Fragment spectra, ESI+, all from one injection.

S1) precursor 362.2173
57.0335 46 C3H5O+
97.0647 79 C6H9O+
99.0438 100 C5H7O2+
101.0600 90 C5H9O2+
113.0597 54 C6H9O2+
123.0803 59 C8H11O+
126.0873 40
216.1497 38 C15H20O+•
296.8171 40
Which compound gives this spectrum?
C17H32NO7+; most likely C17H28O7 as [M+NH4]+. No structure assigned. A better scan would help confirm this. Retention time: 1.8 min. Energy setting: 30.

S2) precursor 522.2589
88.1120 50 C5H14N+
120.9661 93
164.0085 66 C2H8NNaO4P+
201.8859 21
359.2549 28 C21H36NaO3+
381.2393 73
479.2152 100 C23H37NaO7P+ (loss of C2H5N)
485.4119 23
Best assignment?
Tentatively the lipid LPE 20:5 (C25H42NO7P, [M+Na]+). Retention time: 1.9 min. Energy setting: 30.

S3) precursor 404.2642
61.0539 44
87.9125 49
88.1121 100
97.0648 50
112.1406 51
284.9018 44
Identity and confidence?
Best ion formula, uncertain: C20H38NO7+. A better scan would help confirm this. Much of the strong signal is not assigned to this ion. The spectrum may be mixed. Retention time: 1.8 min. Energy setting: 30.

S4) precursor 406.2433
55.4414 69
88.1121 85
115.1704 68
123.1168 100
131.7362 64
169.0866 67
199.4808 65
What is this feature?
Best ion formula, uncertain: C19H36NO8+. A better scan would help confirm this. Much of the strong signal is not assigned to this ion. Retention time: 1.8 min. Energy setting: 30.

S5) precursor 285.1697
58.9241 23
60.2644 24
113.0962 100 C7H13O+
208.9499 22
Best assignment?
Ion formula C15H25O5+; adduct and structure open. A better scan would help confirm this. Retention time: 1.8 min. Energy setting: 30.
Chance of each structure for C15H24O5 [M+H]+: Dihydroartemisinin, CC1CCC2C(C)C(O)OC3OC4(C)CCC1C32OO4 (8%) | O=C(OCC1CCCC(O)C1)OCC1CCC2OC2C1 (3%) | something else (89%)

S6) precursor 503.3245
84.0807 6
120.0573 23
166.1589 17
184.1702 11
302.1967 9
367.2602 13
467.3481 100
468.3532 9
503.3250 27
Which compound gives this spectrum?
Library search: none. Ranked ion formulas (unconfirmed): C26H48ClN2O5+ (66% of fragment height). Mass differences fit HCl to 467.3481. Small ions: 166.1589 C11H20N+, 84.0807 C5H10N+. Retention time: 1.8 min. Energy setting: 30.

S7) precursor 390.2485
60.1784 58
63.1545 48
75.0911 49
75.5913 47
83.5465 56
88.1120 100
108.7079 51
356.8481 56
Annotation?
Best ion formula, uncertain: C19H36NO7+. A better scan would help confirm this. Much of the strong signal is not assigned to this ion. Retention time: 1.8 min. Energy setting: 30.

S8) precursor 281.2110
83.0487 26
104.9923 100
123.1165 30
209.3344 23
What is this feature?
Ion formula C17H29O3+; adduct and structure open. A better scan would help confirm this. Much of the strong signal is not assigned to this ion. The spectrum may be mixed. Retention time: 1.8 min. Energy setting: 30.

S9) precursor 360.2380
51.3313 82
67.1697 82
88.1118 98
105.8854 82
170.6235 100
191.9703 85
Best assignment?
Best ion formula, uncertain: C18H34NO6+. A better scan would help confirm this. Much of the strong signal is not assigned to this ion. The spectrum may be mixed. Retention time: 1.9 min. Energy setting: 30.

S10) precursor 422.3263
60.0578 11
60.0808 19 C3H10N+
81.8850 13
85.0285 36 C4H5O2+
88.1117 13 C5H14N+
113.0596 13 C6H9O2+
123.1166 15 C9H15+
422.3258 100 C25H44NO4+ (precursor)
Best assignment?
Best ion formula, uncertain: C25H44NO4+. Retention time: 1.8 min. Energy setting: 30.

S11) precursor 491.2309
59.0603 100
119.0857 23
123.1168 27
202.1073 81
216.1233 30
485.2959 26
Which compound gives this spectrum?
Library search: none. No confident formula. Small ions: 123.1168 C9H15+, 119.0857 C9H11+, 59.0603 C2H7N2+. The spectrum may be mixed. Retention time: 1.9 min. Energy setting: 30.

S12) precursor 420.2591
84.5279 75
97.0651 81 C6H9O+
99.0441 100 C5H7O2+
101.1745 85
113.0600 81 C6H9O2+
Annotation?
Best ion formula, uncertain: C20H38NO8+. Retention time: 1.8 min. Energy setting: 30.

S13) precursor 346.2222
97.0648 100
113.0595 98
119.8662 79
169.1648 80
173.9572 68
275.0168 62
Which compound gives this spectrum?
Best ion formula, uncertain: C17H32NO6+. A better scan would help confirm this. Much of the strong signal is not assigned to this ion. Retention time: 1.8 min. Energy setting: 30.

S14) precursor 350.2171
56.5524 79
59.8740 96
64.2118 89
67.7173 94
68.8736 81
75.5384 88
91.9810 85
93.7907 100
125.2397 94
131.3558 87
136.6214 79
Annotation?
Ion formula C16H32NO7+; adduct and structure open. A better scan would help confirm this. Much of the strong signal is not assigned to this ion. Retention time: 1.9 min. Energy setting: 30.

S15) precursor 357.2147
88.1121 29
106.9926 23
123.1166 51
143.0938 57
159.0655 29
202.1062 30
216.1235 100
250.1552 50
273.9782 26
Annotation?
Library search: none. No confident formula. Small ions: 123.1166 C9H15+, 88.1121 C5H14N+. The spectrum may be mixed. Retention time: 1.8 min. Energy setting: 30.

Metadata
Acquired on: Thermo Orbitrap ID-X Tribrid
Sample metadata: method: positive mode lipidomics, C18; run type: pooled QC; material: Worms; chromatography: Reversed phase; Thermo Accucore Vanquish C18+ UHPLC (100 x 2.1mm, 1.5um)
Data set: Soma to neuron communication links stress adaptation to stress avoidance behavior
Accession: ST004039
